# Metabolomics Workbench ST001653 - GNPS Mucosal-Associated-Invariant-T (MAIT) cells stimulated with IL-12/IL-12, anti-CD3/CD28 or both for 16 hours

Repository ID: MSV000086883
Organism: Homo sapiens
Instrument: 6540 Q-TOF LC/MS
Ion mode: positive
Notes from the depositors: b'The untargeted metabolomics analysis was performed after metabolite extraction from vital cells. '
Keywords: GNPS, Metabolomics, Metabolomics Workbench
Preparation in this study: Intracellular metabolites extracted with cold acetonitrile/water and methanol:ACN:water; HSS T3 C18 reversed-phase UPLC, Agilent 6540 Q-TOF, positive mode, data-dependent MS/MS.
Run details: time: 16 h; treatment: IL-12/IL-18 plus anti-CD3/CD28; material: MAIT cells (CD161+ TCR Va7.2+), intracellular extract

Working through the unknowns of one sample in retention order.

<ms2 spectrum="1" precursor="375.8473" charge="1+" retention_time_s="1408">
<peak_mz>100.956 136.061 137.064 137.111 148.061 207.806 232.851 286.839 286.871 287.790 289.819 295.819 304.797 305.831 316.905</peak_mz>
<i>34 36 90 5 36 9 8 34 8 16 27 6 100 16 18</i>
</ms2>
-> Reads as inorganic or metal-containing ion.

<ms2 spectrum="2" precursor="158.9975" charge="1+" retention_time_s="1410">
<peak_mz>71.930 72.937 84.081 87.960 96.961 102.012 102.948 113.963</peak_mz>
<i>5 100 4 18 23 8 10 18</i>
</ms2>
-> Reads as inorganic or metal-containing ion.

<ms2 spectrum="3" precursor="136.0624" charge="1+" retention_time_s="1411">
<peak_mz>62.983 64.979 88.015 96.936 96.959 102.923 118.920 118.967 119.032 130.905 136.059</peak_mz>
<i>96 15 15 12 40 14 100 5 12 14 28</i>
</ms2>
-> Ion formula probably C5H6N5+. This scan alone may not settle the call. Some main peaks are unassigned, so the spectrum may be mixed.

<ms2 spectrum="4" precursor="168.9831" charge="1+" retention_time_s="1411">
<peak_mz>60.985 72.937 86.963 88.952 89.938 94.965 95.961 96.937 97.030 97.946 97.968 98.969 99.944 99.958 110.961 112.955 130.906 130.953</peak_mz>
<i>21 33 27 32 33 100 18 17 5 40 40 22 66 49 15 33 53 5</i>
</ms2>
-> Reads as inorganic or metal-containing ion.

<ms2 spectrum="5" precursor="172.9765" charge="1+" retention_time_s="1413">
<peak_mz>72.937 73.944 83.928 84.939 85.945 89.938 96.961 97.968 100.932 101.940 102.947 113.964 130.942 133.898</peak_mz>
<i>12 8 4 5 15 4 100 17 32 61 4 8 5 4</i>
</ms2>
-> Reads as inorganic or metal-containing ion.

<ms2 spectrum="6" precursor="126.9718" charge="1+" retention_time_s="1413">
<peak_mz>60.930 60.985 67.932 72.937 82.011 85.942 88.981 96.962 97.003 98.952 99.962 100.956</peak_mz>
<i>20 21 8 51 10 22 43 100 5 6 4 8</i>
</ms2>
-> Reads as inorganic or metal-containing ion.

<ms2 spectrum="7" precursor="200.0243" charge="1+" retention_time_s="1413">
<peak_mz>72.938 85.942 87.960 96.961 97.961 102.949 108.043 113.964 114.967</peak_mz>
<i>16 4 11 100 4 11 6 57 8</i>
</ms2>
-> Reads as inorganic or metal-containing ion.

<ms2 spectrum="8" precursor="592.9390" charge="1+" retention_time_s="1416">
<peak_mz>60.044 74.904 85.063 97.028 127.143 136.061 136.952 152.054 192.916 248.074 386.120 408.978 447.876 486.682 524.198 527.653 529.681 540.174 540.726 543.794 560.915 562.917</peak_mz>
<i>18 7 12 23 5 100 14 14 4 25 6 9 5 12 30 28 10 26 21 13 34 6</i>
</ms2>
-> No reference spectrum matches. No formula scored well. Precursor loses CH4O to 560.915. Low-mass fragments fit 60.044 C2H6NO+.
